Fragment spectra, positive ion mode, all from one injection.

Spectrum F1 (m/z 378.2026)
{"peak_list": [[91.0543, 1], [116.0706, 83, "C5H10NO2+"], [119.0491, 1], [136.0757, 100, "C8H10NO+"], [235.1442, 59, "C13H19N2O2+"], [263.1390, 17, "C14H19N2O3+"], [279.1336, 6, "C14H19N2O4+"]]}
[M+H]+ of C19H27N3O5; a weak lead is Tyr-Val-Pro, CC(C)C(NC(=O)C(N)Cc1ccc(O)cc1)C(=O)N1CCCC1C(=O)O or something close to it. Class: Carboxylic acids and derivatives. (p = 0.52). It comes off at 1.5 min.
Possible structures for C19H27N3O5 [M+H]+ (probability): Val-Tyr-Pro, CC(C)C(N)C(=O)NC(Cc1ccc(O)cc1)C(=O)N1CCCC1C(=O)O, p=27%; Tyr-Val-Pro, CC(C)C(NC(=O)C(N)Cc1ccc(O)cc1)C(=O)N1CCCC1C(=O)O, p=20%; something else, p=53%

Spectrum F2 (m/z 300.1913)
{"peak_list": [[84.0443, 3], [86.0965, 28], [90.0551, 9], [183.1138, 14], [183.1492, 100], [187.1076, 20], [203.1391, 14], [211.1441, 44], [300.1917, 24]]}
Formula candidates: C14H26N3O4+, score 0.33. Fragments with one fitting formula: 90.0551 C3H8NO2+, 86.0965 C5H12N+. It comes off at 0.8 min.

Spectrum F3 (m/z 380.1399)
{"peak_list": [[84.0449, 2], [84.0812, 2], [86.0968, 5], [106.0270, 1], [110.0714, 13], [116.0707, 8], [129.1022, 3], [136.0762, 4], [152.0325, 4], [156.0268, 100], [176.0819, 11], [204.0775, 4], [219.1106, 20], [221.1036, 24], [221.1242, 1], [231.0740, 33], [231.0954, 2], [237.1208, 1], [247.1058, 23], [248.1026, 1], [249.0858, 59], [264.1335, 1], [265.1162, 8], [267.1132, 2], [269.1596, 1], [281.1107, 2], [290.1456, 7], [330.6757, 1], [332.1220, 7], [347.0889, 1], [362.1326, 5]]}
Fragments with one fitting formula: 116.0707 C5H10NO2+, 110.0714 C5H8N3+. It comes off at 1.7 min.

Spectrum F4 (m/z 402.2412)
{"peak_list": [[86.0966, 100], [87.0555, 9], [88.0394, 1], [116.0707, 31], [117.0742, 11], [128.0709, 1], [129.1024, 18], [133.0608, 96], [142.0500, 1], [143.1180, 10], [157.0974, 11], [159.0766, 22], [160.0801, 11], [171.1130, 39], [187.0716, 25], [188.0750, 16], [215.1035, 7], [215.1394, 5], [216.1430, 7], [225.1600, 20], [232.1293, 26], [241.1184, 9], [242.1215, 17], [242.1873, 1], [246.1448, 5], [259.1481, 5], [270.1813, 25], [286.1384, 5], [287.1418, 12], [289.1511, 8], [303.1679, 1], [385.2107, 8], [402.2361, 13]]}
Formula candidates: C19H36N3O4S+, score 0.08. Fragments with one fitting formula: 171.1130 C8H15N2O2+, 159.0766 C6H11N2O3+, 157.0974 C7H13N2O2+, 143.1180 C7H15N2O+, 129.1024 C6H13N2O+, 116.0707 C5H10NO2+, 87.0555 C3H7N2O+, 86.0966 C5H12N+. It comes off at 1.3 min.

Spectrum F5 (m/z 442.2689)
{"peak_list": [[86.0965, 11, "C5H12N+"], [116.0706, 4], [133.0608, 9, "C4H9N2O3+"], [169.1335, 5, "C9H17N2O+"], [170.1372, 4], [185.1649, 7, "C10H21N2O+"], [197.1284, 3], [198.1319, 3], [213.0870, 14, "C9H13N2O4+"], [213.1597, 3], [227.1027, 3], [228.1061, 4], [230.1136, 100, "C9H16N3O4+"], [326.1713, 1], [327.1742, 4]]}
Ion formula probably C25H36N3O4+. This spectrum alone may not be enough to confirm it. (p = 0.62). It comes off at 0.9 min.

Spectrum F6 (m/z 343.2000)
{"peak_list": [[84.0809, 20, "C5H10N+"], [86.0965, 7, "C5H12N+"], [87.0554, 3], [98.0601, 1], [101.1073, 2], [115.0863, 2], [116.0706, 15, "C5H10NO2+"], [127.0866, 9, "C6H11N2O+"], [129.1022, 100, "C6H13N2O+"], [130.0501, 2], [133.0608, 13, "C4H9N2O3+"], [141.1022, 6, "C7H13N2O+"], [147.0764, 9, "C5H11N2O3+"], [155.0815, 12, "C7H11N2O2+"], [169.0973, 1], [169.1336, 4], [183.1140, 1], [183.1492, 14, "C10H19N2O+"], [187.1079, 3], [196.1076, 2], [197.1287, 3], [210.1603, 3], [211.1079, 10, "C10H15N2O3+"], [211.1435, 6, "C11H19N2O2+"], [213.0871, 6, "C9H13N2O4+"], [215.1393, 8, "C10H19N2O3+"], [226.1188, 3], [226.1549, 3], [227.1031, 1], [228.1375, 2], [228.1707, 20, "C11H22N3O2+"], [229.1176, 1], [230.1137, 35, "C9H16N3O4+"], [244.1292, 20, "C10H18N3O4+"], [254.1504, 3], [343.1978, 13, "precursor"]]}
Ion C15H27N4O5+, likely [M+H]+ of C15H26N4O5; structure open. (p = 0.72). It comes off at 0.5 min.

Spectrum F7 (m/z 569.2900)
{"peak_list": [[84.0446, 5, "C4H6NO+"], [84.0807, 1], [86.0966, 16, "C5H12N+"], [98.0601, 13, "C5H8NO+"], [102.0549, 9, "C4H8NO2+"], [110.0713, 19, "C5H8N3+"], [111.0751, 2], [126.0550, 11, "C6H8NO2+"], [133.0608, 17, "C4H9N2O3+"], [167.1181, 4, "C9H15N2O+"], [183.1489, 2], [195.1127, 16, "C10H15N2O2+"], [197.1286, 5, "C10H17N2O2+"], [199.1077, 30, "C9H15N2O3+"], [201.1234, 1], [212.1037, 1], [215.1391, 11, "C10H19N2O3+"], [225.1236, 1], [227.1019, 52, "C10H15N2O4+"], [229.1183, 4, "C10H17N2O4+"], [243.1345, 1], [246.1451, 9, "C10H20N3O4+"], [296.1600, 2], [306.1450, 1], [312.1929, 1], [319.6969, 1], [324.1557, 20, "C15H22N3O5+"], [340.1870, 10, "C16H26N3O5+"], [358.1958, 2], [409.2462, 11], [437.2401, 11, "C21H33N4O6+"], [455.2158, 5], [472.2394, 9, "C20H34N5O8+"], [551.2704, 2], [552.2681, 19, "C25H38N5O9+"], [569.2927, 100, "precursor"]]}
Ion C25H41N6O9+, likely [M+H]+ of C25H40N6O9; structure open. Class: Polypeptides. (p = 0.86). It comes off at 1.6 min.
Possible structures for C25H40N6O9 [M+H]+ (probability): CCC(C)C(NC(=O)C(CCC(=O)O)NC(=O)C1CCCN1C(=O)C1CCCN1)C(=O)NC(CC(N)=O)C(=O)O, p=20%; CC(C)CC(NC(=O)C(CCC(=O)O)NC(=O)C1CCCN1C(=O)C1CCCN1)C(=O)NC(CC(N)=O)C(=O)O (in silico), p=4%; something else, p=76%

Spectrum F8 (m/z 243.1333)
{"peak_list": [[84.0445, 43, "C4H6NO+"], [86.0965, 76, "C5H12N+"], [102.0549, 1], [113.0712, 1], [114.0914, 1], [121.0647, 6, "C8H9O+"], [129.0658, 46, "C5H9N2O2+"], [141.0659, 3], [152.1069, 1], [169.1335, 6, "C9H17N2O+"], [197.1284, 100, "C10H17N2O2+"], [225.1235, 37, "C11H17N2O3+"], [243.1313, 4, "precursor"]]}
Ion C11H19N2O4+, likely [M+H]+ of C11H18N2O4; structure open. Class: Carboxylic acids and derivatives. (p = 0.84). It comes off at 1.7 min.
Possible structures for C11H18N2O4 [M+H]+ (probability): 3-(5-butan-2-yl-3,6-dioxopiperazin-2-yl)propanoic acid, CCC(C)C1NC(=O)C(CCC(=O)O)NC1=O, p=6%; PyroglutamylIsoleucine, CCC(C)C(NC(=O)C1CCC(=O)N1)C(=O)O, p=6%; Pyroglutamylleucine, CC(C)CC(NC(=O)C1CCC(=O)N1)C(=O)O, p=5%; something else, p=83%

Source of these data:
Organisms in the study include: Pseudomonas, Bacillus
MS platform: Q Exactive
Preparation in this study: Agar sections from petri dish cultures on LB; UHPLC C18 Kinetex column, water/acetonitrile with 0.1% formic acid gradient; Q Exactive positive mode data-dependent MS/MS.
Time: 96 h
Medium: LB agar
Study: Pseud Bac timecourse 2
Repository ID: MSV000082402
